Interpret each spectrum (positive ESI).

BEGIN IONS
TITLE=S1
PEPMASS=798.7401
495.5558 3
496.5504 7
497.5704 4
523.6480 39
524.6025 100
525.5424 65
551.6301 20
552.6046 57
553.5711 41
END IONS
Ion formula probably C49H98NO6+. What was isolated is the M+2 isotope of that ion. Observed at 70.5 min.

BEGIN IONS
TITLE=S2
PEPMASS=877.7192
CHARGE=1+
545.5722 13
571.5726 41
573.5892 7
577.6288 8 C40H81O+
595.5500 96
596.6156 14
597.6326 43 C43H81+
598.5878 7
599.5703 50 C39H76NaO2+
600.6169 7
603.6746 8
621.5898 100 C42H78NaO+
622.5980 19
623.5939 48 C40H79O4+
624.6394 7
625.6031 12
649.6063 35 C40H82NaO4+
650.6636 7
818.8987 6
821.7982 10
859.9044 7
860.8599 10
END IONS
C55H98NaO6+; most likely C55H98O6 as [M+Na]+. No structure assigned. Likely class: Glycerolipids. A better scan would help confirm this. (p = 0.85). Observed at 70.2 min.

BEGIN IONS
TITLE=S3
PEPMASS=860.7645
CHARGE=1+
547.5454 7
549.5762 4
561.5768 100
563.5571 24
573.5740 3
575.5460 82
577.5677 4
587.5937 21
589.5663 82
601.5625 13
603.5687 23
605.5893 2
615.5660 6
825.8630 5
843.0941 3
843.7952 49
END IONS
Ion formula probably C54H102NO6+. Observed at 70.3 min.

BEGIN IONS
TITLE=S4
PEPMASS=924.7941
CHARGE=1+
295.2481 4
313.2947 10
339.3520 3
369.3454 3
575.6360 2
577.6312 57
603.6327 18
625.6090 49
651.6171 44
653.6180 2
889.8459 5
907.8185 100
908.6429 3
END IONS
Ion formula probably C59H106NO6+. Observed at 70.5 min.

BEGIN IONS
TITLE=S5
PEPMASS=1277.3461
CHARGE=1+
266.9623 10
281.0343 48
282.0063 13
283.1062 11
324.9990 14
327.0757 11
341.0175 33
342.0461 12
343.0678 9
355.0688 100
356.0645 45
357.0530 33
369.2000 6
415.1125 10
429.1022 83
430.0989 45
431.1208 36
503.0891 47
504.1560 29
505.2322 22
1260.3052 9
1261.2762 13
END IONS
Reads as siloxane background ion. A better scan would help confirm this. (p = 0.93). Observed at 70.0 min.

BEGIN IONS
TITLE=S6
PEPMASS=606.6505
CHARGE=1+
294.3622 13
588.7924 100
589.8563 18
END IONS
Reads as inorganic or metal-containing ion. A better scan would help confirm this. (p = 0.78). Observed at 70.4 min.

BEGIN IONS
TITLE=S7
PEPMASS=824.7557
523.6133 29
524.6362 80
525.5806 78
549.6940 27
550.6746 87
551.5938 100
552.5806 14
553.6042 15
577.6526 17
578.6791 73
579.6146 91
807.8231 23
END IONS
Ion formula probably C51H100NO6+. What was isolated is the M+2 isotope of that ion. Observed at 70.4 min.

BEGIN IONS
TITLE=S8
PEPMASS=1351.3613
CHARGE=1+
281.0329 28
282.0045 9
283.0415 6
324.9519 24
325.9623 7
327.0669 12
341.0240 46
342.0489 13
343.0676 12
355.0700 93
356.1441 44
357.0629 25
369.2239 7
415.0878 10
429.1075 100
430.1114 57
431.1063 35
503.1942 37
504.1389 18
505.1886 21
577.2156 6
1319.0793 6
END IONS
Reads as siloxane background ion. A better scan would help confirm this. (p = 0.93). Observed at 70.5 min.

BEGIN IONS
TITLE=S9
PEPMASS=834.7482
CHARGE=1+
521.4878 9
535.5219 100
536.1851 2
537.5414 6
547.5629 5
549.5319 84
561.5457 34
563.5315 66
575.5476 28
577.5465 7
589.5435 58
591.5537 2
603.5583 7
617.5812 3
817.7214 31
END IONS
Ion formula probably C52H100NO6+. A better scan would help confirm this. Observed at 70.1 min.

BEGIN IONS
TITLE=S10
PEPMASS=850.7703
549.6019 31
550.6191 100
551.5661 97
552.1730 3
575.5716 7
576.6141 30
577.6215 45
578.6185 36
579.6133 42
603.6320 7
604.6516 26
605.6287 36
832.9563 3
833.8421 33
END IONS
Ion formula probably C53H102NO6+. What was isolated is the M+2 isotope of that ion. Observed at 70.5 min.

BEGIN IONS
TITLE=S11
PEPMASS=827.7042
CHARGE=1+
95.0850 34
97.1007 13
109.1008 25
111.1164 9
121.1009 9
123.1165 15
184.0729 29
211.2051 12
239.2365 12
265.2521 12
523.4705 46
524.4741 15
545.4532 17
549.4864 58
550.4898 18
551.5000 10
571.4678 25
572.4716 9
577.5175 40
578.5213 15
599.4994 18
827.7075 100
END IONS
By mass alone: 123.1165 C9H15+, 121.1009 C9H13+, 111.1164 C8H15+, 109.1008 C8H13+, 97.1007 C7H13+, 95.0850 C7H11+. Observed at 70.4 min.

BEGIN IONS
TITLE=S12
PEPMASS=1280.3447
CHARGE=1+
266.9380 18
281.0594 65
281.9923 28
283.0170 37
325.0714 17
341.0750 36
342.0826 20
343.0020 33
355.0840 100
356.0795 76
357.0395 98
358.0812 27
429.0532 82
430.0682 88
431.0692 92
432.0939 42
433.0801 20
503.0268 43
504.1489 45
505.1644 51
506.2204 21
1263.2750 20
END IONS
Reads as siloxane background ion. A better scan would help confirm this. (p = 0.93). Observed at 70.1 min.

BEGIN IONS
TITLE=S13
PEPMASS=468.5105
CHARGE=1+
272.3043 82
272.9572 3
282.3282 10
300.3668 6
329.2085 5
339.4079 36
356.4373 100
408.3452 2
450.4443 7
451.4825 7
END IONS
Composition C31H66NO+; not identified further. A better scan would help confirm this. Some main peaks are unassigned, so the spectrum may be mixed. Observed at 70.3 min.

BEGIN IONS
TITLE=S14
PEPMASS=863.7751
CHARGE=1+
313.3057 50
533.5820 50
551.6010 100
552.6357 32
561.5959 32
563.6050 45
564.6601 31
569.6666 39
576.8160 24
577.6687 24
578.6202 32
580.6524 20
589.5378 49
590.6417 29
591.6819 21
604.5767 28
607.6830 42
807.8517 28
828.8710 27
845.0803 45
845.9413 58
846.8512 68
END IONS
Ion formula probably C53H103N2O6+. This ion alone may not settle the call. Observed at 70.5 min.

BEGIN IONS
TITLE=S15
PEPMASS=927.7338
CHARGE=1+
351.2725 18 C18H39O6+
577.6583 10
578.6614 3
579.6937 3
580.6501 5
581.6610 3
599.6115 100 C42H79O+
600.5610 13
623.5814 5
643.5862 3
645.5894 87
646.5646 12
649.6316 5
671.6172 91 C41H83O6+
672.6078 12
673.6234 3
909.9432 6
910.8517 3
END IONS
Ion formula probably C59H100NaO6+. Observed at 70.2 min.

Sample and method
Organism or sample type: Homo sapiens
Acquired on: LTQ Orbitrap Velos
Study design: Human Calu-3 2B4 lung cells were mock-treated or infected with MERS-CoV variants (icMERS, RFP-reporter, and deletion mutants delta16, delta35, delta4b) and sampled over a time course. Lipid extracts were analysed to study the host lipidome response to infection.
Sample: treatment: MERS-CoV delta16 mutant infection; time: 0 hours; material: Calu-3 2B4 cells; method: lipidomics, positive mode
Data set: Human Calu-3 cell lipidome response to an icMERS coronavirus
